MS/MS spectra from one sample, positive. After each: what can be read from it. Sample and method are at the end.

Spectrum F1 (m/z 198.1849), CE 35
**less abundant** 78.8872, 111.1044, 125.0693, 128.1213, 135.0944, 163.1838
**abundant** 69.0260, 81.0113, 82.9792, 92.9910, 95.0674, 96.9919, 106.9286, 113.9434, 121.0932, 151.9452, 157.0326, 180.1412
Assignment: Ion formula probably C12H24NO+. A better scan would help confirm this. Some main peaks are unassigned, so the spectrum may be mixed. It comes off at 626 s.

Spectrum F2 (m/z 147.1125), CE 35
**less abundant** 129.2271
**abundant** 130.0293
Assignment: Ion formula probably C6H15N2O2+. A better scan would help confirm this. Some main peaks are unassigned, so the spectrum may be mixed. It comes off at 628 s.

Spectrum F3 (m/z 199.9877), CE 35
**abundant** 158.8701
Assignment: Likely inorganic or metal-containing ion. It comes off at 628 s.

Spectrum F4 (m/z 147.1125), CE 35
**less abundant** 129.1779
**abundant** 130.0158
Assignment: Ion formula probably C6H15N2O2+. A better scan would help confirm this. Some main peaks are unassigned, so the spectrum may be mixed. The spectrum may be mixed. It comes off at 635 s.

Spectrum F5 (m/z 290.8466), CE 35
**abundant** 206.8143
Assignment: Likely inorganic or metal-containing ion. A better scan would help confirm this. It comes off at 636 s.

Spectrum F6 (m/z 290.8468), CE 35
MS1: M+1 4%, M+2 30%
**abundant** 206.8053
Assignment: Likely inorganic or metal-containing ion. A better scan would help confirm this. It comes off at 638 s.

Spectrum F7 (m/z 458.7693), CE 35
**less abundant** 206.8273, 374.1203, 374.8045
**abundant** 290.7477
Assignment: Likely inorganic or metal-containing ion. It comes off at 639 s.

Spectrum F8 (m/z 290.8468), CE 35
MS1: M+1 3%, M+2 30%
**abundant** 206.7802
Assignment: Likely inorganic or metal-containing ion. A better scan would help confirm this. It comes off at 640 s.

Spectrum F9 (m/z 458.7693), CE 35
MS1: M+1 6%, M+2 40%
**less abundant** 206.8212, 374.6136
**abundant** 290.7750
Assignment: Likely inorganic or metal-containing ion. A better scan would help confirm this. It comes off at 640 s.

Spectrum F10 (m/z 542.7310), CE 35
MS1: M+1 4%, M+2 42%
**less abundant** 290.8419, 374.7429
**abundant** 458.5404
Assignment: Likely inorganic or metal-containing ion. It comes off at 642 s.

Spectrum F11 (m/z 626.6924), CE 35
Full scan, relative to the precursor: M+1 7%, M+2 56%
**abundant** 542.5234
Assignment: Likely inorganic or metal-containing ion. A better scan would help confirm this. It comes off at 643 s.

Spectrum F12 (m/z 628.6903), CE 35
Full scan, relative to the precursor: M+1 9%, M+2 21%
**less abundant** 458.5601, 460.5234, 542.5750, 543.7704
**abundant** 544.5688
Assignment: Likely inorganic or metal-containing ion. It comes off at 645 s.

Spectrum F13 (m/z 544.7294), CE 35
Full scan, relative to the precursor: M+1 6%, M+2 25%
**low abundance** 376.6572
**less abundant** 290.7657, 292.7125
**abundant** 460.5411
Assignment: Likely inorganic or metal-containing ion. It comes off at 646 s.

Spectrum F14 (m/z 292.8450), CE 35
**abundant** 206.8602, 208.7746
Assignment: Likely inorganic or metal-containing ion. It comes off at 650 s.

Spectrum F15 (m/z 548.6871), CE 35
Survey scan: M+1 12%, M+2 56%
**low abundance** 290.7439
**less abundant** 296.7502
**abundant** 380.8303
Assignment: Likely inorganic or metal-containing ion. It comes off at 653 s.

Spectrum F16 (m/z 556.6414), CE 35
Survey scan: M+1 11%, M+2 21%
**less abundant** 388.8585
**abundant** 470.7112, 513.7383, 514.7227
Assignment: Likely inorganic or metal-containing ion. It comes off at 659 s.

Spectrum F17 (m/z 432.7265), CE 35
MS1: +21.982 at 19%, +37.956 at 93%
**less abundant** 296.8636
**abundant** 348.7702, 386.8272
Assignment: Likely inorganic or metal-containing ion. It comes off at 659 s.

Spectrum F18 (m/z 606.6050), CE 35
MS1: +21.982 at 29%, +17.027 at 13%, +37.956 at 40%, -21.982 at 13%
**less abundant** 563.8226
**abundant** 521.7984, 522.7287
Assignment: Likely inorganic or metal-containing ion. It comes off at 662 s.

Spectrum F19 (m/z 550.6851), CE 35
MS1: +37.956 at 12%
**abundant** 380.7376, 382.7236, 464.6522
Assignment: Likely inorganic or metal-containing ion. It comes off at 663 s.

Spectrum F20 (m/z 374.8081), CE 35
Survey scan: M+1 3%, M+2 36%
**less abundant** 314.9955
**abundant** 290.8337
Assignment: Likely inorganic or metal-containing ion. A better scan would help confirm this. It comes off at 667 s.

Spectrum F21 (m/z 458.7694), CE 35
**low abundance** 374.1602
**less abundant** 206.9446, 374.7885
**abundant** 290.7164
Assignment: Likely inorganic or metal-containing ion. It comes off at 667 s.

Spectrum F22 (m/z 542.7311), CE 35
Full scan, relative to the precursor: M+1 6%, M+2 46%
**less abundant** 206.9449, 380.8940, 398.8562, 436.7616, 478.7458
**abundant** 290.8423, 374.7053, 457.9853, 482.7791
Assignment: Likely inorganic or metal-containing ion. It comes off at 667 s.

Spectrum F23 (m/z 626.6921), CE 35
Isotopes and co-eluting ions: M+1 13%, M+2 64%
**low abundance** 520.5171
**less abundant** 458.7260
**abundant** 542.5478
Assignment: Likely inorganic or metal-containing ion. It comes off at 669 s.

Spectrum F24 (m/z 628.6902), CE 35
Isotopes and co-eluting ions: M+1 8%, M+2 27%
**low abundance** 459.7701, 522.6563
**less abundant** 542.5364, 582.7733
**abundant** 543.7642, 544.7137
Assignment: Likely inorganic or metal-containing ion. It comes off at 673 s.

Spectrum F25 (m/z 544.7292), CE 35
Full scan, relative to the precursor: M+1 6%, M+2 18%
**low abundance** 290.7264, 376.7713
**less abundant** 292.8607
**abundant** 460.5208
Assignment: Likely inorganic or metal-containing ion. It comes off at 674 s.

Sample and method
Listed for the study as a whole: Petroselinum crispum, blank sample
Mass spectrometer: LTQ-FT (Thermo Fisher Scientific)
Sample: cultivar: Paramount; treatment: cultivation shelf grown; organism: Petroselinum crispum; tissue: shoot
Data set: LC-MS analysis of parsley
